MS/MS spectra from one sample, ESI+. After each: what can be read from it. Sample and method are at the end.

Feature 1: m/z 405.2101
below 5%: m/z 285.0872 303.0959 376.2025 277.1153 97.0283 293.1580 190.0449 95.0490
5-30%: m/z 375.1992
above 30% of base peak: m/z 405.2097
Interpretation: Losses from the precursor: CH2O to 375.1992. Small ions: 97.0283 C5H5O2+. No formula scored well. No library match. Retention 0.7 min.

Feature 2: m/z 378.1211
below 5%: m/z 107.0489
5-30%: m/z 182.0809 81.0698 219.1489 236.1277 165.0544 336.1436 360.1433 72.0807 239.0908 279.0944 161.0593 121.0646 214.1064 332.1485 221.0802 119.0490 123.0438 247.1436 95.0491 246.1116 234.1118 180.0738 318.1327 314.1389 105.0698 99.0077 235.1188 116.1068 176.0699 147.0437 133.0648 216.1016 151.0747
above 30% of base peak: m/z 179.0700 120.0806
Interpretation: Ion formula probably C18H21ClN3O4+. Retention 3.5 min.

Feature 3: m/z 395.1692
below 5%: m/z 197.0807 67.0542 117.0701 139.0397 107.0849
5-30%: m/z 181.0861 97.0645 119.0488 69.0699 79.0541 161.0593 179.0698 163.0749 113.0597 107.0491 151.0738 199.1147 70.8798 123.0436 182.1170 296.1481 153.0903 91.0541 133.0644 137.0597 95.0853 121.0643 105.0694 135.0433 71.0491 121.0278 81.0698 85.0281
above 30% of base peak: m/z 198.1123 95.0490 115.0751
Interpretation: Ion formula probably C20H27O8+. Retention 2.5 min.
Chance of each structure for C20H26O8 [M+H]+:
  CC(=O)CC1CCC(=O)C=CC(=O)OC(CC(C)=O)CCC(O)C=CC(=O)O1 0.13
  none of these 0.87

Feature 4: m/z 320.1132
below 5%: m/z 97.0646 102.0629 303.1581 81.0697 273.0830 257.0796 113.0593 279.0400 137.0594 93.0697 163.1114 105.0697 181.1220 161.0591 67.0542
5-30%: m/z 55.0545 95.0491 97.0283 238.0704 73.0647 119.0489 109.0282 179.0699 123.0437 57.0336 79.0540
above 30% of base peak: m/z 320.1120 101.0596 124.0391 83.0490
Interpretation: Ion formula probably C16H18NO6+. This scan alone may not settle the call. Retention 0.8 min.

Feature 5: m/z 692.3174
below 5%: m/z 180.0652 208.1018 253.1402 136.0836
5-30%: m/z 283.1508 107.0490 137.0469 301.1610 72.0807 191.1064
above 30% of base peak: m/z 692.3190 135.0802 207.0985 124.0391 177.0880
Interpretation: Small ions: 135.0802 C9H11O+, 124.0391 C6H6NO2+, 107.0490 C7H7O+, 72.0807 C4H10N+. No formula scored well. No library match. Retention 5.7 min.

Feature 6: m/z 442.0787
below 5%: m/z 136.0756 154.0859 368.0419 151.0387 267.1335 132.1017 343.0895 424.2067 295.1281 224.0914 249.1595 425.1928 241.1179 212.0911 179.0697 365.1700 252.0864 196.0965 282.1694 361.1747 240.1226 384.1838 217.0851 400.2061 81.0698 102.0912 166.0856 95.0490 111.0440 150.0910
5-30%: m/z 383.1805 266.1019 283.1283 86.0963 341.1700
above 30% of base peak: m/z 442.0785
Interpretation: Small ions: 154.0859 C8H12NO2+, 136.0756 C8H10NO+, 132.1017 C6H14NO2+, 111.0440 C6H7O2+, 102.0912 C5H12NO+, 95.0490 C6H7O+, 86.0963 C5H12N+, 81.0698 C6H9+. No formula scored well. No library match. Retention 3.5 min.

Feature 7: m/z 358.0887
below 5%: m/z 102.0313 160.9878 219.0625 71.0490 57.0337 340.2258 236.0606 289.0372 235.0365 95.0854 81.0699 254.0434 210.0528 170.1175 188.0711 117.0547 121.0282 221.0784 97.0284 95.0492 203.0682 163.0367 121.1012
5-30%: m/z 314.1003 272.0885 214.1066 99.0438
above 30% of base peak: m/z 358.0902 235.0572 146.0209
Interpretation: Losses from the precursor: C3H2O3 to 272.0885. Ion formula probably C16H17NNaO7+. Another ion of the same compound would help confirm this. Retention 0.5 min.

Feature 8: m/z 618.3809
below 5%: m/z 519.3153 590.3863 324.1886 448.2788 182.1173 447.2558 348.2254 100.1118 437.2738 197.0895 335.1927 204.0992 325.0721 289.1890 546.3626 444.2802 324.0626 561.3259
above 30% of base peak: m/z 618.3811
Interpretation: Losses from the precursor: CO to 590.3863. C30H53N5NaO7+; most likely C30H53N5O7 as [M+Na]+. No structure assigned. This scan alone may not settle the call. Retention 6.0 min.
Chance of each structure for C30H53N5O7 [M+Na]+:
  Isariin B, CCCCCCC1CC(=O)NCC(=O)NC(C(C)C)C(=O)NC(CC(C)C)C(=O)NC(C)C(=O)NC(C(C)C)C(=O)O1 0.13
  CCCCC(C)C1CC(=O)NCC(=O)NC(C(C)C)C(=O)NC(CC(C)C)C(=O)NC(C)C(=O)NC(C(C)C)C(=O)O1 0.07
  none of these 0.80

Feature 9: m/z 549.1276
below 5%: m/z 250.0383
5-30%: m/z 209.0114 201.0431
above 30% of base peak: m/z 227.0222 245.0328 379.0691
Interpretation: Candidate ion formulas, none certain: C27H27NaO9P+ (score 0.29, explains 96%). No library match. Retention 2.6 min.

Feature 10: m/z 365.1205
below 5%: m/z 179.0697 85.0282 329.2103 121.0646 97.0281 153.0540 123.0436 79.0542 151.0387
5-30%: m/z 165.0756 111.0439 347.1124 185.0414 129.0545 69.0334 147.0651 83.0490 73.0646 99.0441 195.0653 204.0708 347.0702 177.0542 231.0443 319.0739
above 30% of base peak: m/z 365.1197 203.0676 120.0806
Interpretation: Losses from the precursor: C6H10O5 to 203.0676. Small ions: 165.0756 C6H13O5+, 147.0651 C6H11O4+, 129.0545 C6H9O3+, 120.0806 C8H10N+, 111.0439 C6H7O2+, 83.0490 C5H7O+, 73.0646 C4H9O+, 69.0334 C4H5O+. No formula scored well. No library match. Retention 2.8 min.

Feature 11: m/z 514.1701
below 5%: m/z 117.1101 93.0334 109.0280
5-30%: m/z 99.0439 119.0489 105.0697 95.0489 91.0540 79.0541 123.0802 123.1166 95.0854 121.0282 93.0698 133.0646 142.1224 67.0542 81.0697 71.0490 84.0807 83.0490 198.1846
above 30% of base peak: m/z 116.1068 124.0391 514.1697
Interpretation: Small ions: 124.0391 C6H6NO2+, 123.0802 C8H11O+, 116.1068 C6H14NO+, 105.0697 C8H9+, 99.0439 C5H7O2+, 95.0489 C6H7O+, 91.0540 C7H7+, 79.0541 C6H7+. Candidate ion formulas, none certain: C26H28NO10+ (score 0.74, explains 100%). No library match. Retention 2.8 min.

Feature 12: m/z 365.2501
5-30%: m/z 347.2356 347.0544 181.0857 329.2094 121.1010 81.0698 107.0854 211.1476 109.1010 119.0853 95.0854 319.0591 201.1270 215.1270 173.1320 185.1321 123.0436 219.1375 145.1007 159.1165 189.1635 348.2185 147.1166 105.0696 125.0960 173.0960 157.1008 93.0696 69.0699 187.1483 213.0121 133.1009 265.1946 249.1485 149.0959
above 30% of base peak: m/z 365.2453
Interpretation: Small ions: 173.1320 C13H17+, 123.0436 C7H7O2+, 121.1010 C9H13+, 119.0853 C9H11+, 109.1010 C8H13+, 107.0854 C8H11+, 95.0854 C7H11+, 81.0698 C6H9+. No formula scored well. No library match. Retention 4.4 min.

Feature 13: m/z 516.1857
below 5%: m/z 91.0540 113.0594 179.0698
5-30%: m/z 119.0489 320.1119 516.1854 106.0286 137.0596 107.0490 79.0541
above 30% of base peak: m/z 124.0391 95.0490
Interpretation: Small ions: 137.0596 C8H9O2+, 124.0391 C6H6NO2+, 107.0490 C7H7O+, 95.0490 C6H7O+, 79.0541 C6H7+. Candidate ion formulas, none certain: C26H30NO10+ (score 0.82, explains 97%); C27H34NO5S2+ (score 0.09, explains 97%). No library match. Retention 2.6 min.

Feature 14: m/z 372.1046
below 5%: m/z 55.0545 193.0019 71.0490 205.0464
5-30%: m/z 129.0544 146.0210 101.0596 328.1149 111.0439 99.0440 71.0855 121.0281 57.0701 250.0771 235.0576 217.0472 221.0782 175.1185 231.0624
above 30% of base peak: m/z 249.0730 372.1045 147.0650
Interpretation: Losses from the precursor: CO2 to 328.1149. Ion formula probably C17H19NNaO7+. Another ion of the same compound would help confirm this. Retention 0.4 min.

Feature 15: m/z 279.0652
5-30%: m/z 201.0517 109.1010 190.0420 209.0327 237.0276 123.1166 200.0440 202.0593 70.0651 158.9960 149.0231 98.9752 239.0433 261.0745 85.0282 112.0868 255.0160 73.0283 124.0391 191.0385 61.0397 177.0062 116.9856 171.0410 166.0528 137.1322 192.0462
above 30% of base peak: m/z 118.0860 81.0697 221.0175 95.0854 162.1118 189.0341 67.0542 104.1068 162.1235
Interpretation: Ion formula probably C15H13ClN2Na+. Much of the strong signal is not assigned to this ion. Retention 0.3 min.

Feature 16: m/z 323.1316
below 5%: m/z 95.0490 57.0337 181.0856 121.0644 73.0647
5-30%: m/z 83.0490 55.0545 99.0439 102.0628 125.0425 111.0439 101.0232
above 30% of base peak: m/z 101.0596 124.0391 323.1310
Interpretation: Small ions: 124.0391 C6H6NO2+, 111.0439 C6H7O2+, 101.0596 C5H9O2+, 101.0232 C4H5O3+, 99.0439 C5H7O2+, 83.0490 C5H7O+, 55.0545 C4H7+. No formula scored well. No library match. Retention 0.5 min.

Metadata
Organism or sample type: Alternaria
MS platform: Q Exactive
Extract: ethyl acetate
Method: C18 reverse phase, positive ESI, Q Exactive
Material: fungal culture extract
Time: 3 weeks
Title: Chemical and Genetic Fungal Diversity
